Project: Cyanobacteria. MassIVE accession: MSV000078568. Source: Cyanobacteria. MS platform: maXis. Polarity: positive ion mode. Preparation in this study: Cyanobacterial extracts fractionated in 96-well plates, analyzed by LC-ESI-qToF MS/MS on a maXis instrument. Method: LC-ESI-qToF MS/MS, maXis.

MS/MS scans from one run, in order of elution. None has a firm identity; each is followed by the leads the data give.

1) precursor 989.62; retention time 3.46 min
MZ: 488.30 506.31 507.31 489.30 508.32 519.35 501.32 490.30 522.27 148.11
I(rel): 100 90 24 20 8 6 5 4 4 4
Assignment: Ion formula probably C50H83N8O12+. What was isolated is the M+2 isotope of that ion.

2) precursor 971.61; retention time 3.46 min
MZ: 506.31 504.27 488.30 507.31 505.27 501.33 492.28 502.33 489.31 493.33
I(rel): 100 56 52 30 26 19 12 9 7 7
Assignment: Ion formula probably C52H88N2NaO13+. This ion alone may not settle the call.

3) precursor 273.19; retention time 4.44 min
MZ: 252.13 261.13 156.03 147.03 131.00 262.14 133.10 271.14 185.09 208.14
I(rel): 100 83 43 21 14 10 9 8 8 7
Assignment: Ion formula probably C18H25O2+. A better scan would help confirm this.
